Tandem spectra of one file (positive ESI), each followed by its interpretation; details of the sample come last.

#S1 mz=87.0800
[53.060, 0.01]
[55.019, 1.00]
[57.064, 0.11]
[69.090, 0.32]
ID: Best ion formula, uncertain: C5H11O+. Much of the strong signal is not assigned to this ion. It comes off at 824 s.

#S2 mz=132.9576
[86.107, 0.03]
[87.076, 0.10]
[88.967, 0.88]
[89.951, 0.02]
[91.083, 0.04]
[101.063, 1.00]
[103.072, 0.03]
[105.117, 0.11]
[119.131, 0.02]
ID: Reads as inorganic or metal-containing ion. This scan alone may not settle the call. Estimated probability 0.77. It comes off at 824 s.

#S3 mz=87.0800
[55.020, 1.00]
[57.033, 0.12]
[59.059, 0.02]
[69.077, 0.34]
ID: Best ion formula, uncertain: C5H11O+. This scan alone may not settle the call. Much of the strong signal is not assigned to this ion. It comes off at 825 s.

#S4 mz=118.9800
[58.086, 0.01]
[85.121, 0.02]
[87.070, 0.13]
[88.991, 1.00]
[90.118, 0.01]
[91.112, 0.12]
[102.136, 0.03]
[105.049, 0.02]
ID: Reads as inorganic or metal-containing ion. This scan alone may not settle the call. Estimated probability 0.78. It comes off at 825 s.

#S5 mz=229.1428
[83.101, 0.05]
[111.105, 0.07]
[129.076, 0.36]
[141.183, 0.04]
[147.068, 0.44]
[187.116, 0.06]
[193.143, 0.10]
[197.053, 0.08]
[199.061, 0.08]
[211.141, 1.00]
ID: Best ion formula, uncertain: C12H21O4+. This scan alone may not settle the call. Much of the strong signal is not assigned to this ion. It comes off at 825 s.

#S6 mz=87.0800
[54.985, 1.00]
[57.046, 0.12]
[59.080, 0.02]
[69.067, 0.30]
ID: Ion formula C5H11O+; adduct and structure open. This scan alone may not settle the call. Much of the strong signal is not assigned to this ion. It comes off at 826 s.

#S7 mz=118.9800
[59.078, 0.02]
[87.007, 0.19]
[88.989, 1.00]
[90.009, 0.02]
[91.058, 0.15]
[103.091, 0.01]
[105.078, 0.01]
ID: Reads as inorganic or metal-containing ion. This scan alone may not settle the call. Estimated probability 0.78. It comes off at 826 s.

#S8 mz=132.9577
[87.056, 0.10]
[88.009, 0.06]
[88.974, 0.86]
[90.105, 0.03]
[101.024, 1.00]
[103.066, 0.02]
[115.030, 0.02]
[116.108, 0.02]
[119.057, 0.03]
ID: Reads as inorganic or metal-containing ion. This scan alone may not settle the call. Estimated probability 0.74. It comes off at 826 s.

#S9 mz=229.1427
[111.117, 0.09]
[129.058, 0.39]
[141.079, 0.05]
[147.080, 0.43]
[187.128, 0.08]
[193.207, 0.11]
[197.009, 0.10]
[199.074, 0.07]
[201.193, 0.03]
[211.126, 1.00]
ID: Best ion formula, uncertain: C12H21O4+. This scan alone may not settle the call. Much of the strong signal is not assigned to this ion. It comes off at 826 s.

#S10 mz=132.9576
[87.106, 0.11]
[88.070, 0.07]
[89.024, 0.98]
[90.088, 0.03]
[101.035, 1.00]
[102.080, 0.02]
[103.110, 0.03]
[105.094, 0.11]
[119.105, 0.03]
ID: Reads as inorganic or metal-containing ion. This scan alone may not settle the call. Estimated probability 0.75. It comes off at 827 s.

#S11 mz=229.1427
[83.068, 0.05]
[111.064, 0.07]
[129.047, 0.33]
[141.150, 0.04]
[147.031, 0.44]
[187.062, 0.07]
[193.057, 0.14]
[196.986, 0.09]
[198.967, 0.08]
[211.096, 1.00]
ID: Best ion formula, uncertain: C12H21O4+. This scan alone may not settle the call. Much of the strong signal is not assigned to this ion. It comes off at 827 s.

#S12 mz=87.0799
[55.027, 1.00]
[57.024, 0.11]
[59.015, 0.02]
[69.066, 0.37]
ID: Ion formula C5H11O+; adduct and structure open. This scan alone may not settle the call. Much of the strong signal is not assigned to this ion. It comes off at 828 s.

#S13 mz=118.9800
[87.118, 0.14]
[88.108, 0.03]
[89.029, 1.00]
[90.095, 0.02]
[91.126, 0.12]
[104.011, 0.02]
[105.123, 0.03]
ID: Reads as inorganic or metal-containing ion. This scan alone may not settle the call. Estimated probability 0.78. It comes off at 828 s.

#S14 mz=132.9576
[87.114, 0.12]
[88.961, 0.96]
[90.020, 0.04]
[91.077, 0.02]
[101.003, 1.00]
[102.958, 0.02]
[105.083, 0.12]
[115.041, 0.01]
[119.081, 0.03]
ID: Reads as inorganic or metal-containing ion. This scan alone may not settle the call. Estimated probability 0.69. It comes off at 828 s.

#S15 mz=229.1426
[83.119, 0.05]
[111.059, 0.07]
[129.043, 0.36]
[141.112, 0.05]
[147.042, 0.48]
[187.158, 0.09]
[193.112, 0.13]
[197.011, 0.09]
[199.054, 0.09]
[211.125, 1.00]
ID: Best ion formula, uncertain: C12H21O4+. This scan alone may not settle the call. Much of the strong signal is not assigned to this ion. It comes off at 828 s.

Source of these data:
Organism: Homo sapiens
Acquired on: LTQ Orbitrap Velos (Thermo Scientific)
Study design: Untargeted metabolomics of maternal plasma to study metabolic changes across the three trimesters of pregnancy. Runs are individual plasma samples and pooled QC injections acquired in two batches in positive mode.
Sample: material: maternal plasma
Study: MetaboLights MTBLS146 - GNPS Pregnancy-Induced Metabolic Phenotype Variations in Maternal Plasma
